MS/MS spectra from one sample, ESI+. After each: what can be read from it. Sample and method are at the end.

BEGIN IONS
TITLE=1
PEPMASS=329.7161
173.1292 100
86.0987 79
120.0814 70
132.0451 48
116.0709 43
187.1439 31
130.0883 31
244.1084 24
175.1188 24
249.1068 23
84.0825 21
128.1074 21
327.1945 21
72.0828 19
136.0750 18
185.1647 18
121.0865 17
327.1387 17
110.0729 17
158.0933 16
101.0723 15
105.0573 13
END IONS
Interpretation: Low-mass fragments fit 120.0814 C8H10N+, 116.0709 C5H10NO2+. Formula: undetermined. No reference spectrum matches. RT = 191 s

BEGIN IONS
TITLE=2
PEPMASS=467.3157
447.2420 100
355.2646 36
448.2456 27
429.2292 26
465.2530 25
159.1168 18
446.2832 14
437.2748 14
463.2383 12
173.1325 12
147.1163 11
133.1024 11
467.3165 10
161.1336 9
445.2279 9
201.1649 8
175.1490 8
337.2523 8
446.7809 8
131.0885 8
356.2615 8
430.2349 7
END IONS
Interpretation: The ion is C30H43O4+. This ion alone may not settle the call. Much of the strong signal is not assigned to this ion. RT = 316 s

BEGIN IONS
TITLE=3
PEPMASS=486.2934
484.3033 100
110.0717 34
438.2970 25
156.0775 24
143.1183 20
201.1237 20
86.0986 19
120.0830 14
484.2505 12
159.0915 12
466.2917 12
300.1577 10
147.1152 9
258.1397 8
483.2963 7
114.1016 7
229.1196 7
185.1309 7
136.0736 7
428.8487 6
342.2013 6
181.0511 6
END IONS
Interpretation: Low-mass fragments fit 159.0915 C10H11N2+, 110.0717 C5H8N3+. Formula: undetermined. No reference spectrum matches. RT = 251 s

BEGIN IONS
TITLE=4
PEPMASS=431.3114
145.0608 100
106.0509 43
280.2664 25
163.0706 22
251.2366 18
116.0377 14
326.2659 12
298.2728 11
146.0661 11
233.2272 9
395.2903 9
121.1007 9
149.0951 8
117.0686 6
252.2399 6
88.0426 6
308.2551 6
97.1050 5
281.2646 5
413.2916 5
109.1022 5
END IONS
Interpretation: Likely formula C22H42N2O6 ([M+H]+, ion C22H43N2O6+). This scan alone may not settle the call. RT = 411 s.
Ranked candidates for C22H42N2O6 [M+H]+: N-3-hydroxy-13-methyl-hexadecanoyl glycyl-serine, CC(C)CCCCCCCCCCCC(O)CC(=O)NCC(=O)NC(CO)C(=O)O 24% | CCCC(C)CCCCCCCCCC(O)CC(=O)NCC(=O)NC(CO)C(=O)O 3% | something else 73%

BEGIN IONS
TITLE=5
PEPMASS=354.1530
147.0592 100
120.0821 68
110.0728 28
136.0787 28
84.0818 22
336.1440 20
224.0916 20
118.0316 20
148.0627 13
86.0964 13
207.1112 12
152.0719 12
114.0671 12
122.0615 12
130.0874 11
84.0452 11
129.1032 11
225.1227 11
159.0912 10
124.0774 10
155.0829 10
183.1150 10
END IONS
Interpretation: Precursor loses H2O to 336.1440. Low-mass fragments fit 152.0719 C8H10NO2+, 130.0874 C6H12NO2+, 120.0821 C8H10N+, 86.0964 C5H12N+, 84.0818 C5H10N+. Formula: undetermined. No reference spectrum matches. RT = 168 s

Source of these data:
Source: Mus musculus
MS platform: maXis
Preparation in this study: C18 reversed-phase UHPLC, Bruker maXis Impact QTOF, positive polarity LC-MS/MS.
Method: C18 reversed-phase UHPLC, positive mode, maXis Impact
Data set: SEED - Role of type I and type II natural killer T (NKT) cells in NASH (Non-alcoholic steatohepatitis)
